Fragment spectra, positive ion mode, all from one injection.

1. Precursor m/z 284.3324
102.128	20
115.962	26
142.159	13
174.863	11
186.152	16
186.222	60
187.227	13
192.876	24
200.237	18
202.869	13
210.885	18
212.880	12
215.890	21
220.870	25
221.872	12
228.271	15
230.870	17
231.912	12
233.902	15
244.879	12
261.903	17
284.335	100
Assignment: Tentative composition C19H42N+. This scan alone may not settle the call. Much of the strong signal is not assigned to this ion. Elutes at 611 s.

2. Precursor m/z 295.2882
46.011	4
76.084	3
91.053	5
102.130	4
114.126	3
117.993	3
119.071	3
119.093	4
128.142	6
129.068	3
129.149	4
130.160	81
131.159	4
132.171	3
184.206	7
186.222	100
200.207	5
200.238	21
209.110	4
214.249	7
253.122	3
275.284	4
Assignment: Fragments with one fitting formula: 130.160 C8H20N+. Formula: undetermined. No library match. Elutes at 615 s.

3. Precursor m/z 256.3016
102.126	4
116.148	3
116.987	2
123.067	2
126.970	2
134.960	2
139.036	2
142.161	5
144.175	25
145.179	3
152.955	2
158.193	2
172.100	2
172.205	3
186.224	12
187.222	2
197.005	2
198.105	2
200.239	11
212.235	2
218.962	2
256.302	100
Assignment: Tentative composition C17H38N+. Class: Organonitrogen compounds. Estimated probability 0.57. Elutes at 624 s.
Peak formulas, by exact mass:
102.126: C6H16N+
142.161: C9H20N+
144.175: C9H22N+
172.205: C11H26N+
186.224: C12H28N+
200.239: C13H30N+
212.235: C14H30N+
256.302: C17H38N+ (precursor)

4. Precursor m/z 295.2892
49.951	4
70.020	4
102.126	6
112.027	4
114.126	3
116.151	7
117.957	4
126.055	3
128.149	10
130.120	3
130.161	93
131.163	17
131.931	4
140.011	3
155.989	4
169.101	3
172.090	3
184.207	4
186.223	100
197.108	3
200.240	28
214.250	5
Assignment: Fragments with one fitting formula: 130.161 C8H20N+. Formula: undetermined. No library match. Elutes at 624 s.

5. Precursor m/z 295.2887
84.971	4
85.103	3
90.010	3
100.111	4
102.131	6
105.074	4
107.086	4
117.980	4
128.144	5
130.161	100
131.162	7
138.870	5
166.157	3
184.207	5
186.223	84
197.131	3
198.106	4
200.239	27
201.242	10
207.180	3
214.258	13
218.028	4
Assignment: Fragments with one fitting formula: 130.161 C8H20N+, 128.144 C8H18N+. Formula: undetermined. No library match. Elutes at 626 s.

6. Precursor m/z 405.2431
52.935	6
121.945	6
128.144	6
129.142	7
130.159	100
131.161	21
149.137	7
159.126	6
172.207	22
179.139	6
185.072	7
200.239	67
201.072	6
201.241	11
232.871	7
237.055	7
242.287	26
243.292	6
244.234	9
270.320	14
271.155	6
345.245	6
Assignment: Fragments with one fitting formula: 172.207 C11H26N+, 130.159 C8H20N+, 128.144 C8H18N+. Formula: undetermined. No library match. Elutes at 626 s.

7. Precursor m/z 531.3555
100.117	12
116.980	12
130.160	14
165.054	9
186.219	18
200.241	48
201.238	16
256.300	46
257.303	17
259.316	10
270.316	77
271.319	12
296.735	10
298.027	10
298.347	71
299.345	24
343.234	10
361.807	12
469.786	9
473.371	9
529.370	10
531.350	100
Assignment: Fragments with one fitting formula: 130.160 C8H20N+. Formula: undetermined. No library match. Elutes at 630 s.

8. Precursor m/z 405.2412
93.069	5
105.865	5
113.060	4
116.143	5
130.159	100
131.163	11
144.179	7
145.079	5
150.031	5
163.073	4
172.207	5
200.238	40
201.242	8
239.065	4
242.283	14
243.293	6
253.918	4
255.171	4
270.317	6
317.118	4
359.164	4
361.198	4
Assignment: Fragments with one fitting formula: 172.207 C11H26N+, 130.159 C8H20N+. Formula: undetermined. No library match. Elutes at 634 s.

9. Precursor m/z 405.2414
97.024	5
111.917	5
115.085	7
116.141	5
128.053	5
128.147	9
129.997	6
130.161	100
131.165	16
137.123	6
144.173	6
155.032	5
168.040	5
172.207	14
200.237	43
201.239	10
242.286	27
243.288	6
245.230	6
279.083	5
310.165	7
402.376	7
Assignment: Fragments with one fitting formula: 172.207 C11H26N+, 144.173 C9H22N+, 130.161 C8H20N+, 115.085 C5H11N2O+. Formula: undetermined. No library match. Elutes at 636 s.

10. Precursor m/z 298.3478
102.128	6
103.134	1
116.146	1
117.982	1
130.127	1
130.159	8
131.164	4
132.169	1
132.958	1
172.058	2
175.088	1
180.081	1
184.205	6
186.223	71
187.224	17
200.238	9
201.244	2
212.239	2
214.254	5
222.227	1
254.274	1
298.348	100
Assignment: Tentative composition C20H44N+. Class: Organonitrogen compounds. Estimated probability 0.72. Elutes at 637 s.
Peak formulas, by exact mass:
102.128: C6H16N+
130.159: C8H20N+
184.205: C12H26N+
186.223: C12H28N+
200.238: C13H30N+
214.254: C14H32N+
298.348: C20H44N+ (precursor)

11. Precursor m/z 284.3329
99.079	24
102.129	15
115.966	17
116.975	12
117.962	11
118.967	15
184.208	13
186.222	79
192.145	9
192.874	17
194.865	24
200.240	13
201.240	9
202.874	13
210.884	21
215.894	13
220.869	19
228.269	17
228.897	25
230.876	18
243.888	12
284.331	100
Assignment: Tentative composition C19H42N+. This scan alone may not settle the call. Much of the strong signal is not assigned to this ion. Elutes at 644 s.

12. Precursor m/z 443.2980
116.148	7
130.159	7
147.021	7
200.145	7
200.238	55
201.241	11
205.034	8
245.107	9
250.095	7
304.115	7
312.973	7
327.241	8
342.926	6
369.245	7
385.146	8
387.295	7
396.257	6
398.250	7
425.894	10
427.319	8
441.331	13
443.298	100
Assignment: Fragments with one fitting formula: 130.159 C8H20N+. Formula: undetermined. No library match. Elutes at 645 s.

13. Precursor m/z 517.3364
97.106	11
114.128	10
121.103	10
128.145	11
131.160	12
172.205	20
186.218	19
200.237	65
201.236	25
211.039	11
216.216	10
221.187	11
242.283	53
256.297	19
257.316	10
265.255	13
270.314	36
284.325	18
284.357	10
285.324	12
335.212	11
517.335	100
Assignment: Fragments with one fitting formula: 172.205 C11H26N+, 128.145 C8H18N+, 121.103 C9H13+, 114.128 C7H16N+. Formula: undetermined. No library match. Elutes at 647 s.

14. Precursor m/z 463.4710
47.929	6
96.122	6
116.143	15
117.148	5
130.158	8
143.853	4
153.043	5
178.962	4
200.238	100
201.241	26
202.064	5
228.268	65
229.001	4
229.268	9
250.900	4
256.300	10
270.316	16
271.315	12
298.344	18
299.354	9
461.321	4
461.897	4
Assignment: Fragments with one fitting formula: 130.158 C8H20N+, 116.143 C7H18N+. Formula: undetermined. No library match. Elutes at 649 s.

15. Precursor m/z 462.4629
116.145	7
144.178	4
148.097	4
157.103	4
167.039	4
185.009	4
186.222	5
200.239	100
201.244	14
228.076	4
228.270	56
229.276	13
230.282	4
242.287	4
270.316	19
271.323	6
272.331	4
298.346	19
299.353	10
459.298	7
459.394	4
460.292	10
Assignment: Fragments with one fitting formula: 116.145 C7H18N+. Tentative formulas, best first: C31H60NO+ (47% of fragment height). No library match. Elutes at 655 s.

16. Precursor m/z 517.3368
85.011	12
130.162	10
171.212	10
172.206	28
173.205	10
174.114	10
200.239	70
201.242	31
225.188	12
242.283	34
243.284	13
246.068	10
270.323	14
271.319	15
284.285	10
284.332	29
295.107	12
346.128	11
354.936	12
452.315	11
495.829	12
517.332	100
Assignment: Fragments with one fitting formula: 172.206 C11H26N+, 171.212 C12H27+. Formula: undetermined. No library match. Elutes at 655 s.

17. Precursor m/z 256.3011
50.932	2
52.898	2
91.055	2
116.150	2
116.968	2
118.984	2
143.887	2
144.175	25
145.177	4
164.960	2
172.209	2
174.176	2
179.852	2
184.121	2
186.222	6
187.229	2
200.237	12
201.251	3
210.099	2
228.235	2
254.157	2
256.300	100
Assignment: Tentative composition C17H38N+. Class: Organonitrogen compounds. Estimated probability 0.80. Elutes at 656 s.
Peak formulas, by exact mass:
144.175: C9H22N+
186.222: C12H28N+
200.237: C13H30N+
256.300: C17H38N+ (precursor)

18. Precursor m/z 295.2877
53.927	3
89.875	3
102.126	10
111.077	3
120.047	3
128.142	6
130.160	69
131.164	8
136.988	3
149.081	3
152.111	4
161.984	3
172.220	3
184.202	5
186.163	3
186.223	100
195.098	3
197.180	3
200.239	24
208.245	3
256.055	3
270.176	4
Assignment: Fragments with one fitting formula: 130.160 C8H20N+, 128.142 C8H18N+. Formula: undetermined. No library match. Elutes at 656 s.

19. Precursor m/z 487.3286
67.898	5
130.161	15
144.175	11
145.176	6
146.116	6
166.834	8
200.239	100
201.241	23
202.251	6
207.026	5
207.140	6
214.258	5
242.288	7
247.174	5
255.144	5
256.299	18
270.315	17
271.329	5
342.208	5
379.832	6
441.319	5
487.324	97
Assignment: Fragments with one fitting formula: 144.175 C9H22N+. Tentative formulas, best first: C32H43N2O2+ (52% of fragment height). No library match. Elutes at 659 s.

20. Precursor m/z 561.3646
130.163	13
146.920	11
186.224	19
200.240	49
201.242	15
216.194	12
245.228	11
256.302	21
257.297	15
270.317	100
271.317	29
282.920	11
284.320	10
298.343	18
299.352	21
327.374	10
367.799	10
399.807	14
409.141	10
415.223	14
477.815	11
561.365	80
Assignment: Formula: undetermined. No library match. Elutes at 660 s.

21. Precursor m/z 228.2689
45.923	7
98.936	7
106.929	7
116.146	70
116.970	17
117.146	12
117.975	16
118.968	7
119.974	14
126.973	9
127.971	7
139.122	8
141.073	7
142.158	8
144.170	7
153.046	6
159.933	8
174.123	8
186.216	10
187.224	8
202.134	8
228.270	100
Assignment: Tentative composition C15H34N+. This scan alone may not settle the call. Much of the strong signal is not assigned to this ion. Elutes at 665 s.

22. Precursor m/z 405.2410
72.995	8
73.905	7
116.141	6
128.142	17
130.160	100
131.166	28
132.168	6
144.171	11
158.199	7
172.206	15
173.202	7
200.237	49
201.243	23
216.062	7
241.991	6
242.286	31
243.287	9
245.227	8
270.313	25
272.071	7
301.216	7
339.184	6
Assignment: Fragments with one fitting formula: 173.202 C10H25N2+, 172.206 C11H26N+, 130.160 C8H20N+, 128.142 C8H18N+. Formula: undetermined. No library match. Elutes at 667 s.

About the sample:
Source given for the study: environmental samples
Instrument: maXis
Study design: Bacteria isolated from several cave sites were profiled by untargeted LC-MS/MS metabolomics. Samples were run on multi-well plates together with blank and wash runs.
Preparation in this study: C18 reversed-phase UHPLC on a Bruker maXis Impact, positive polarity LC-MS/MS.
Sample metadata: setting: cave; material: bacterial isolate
Dataset: Cave Bacteria Metabolic Profiling
Tags: Cave Bacteria
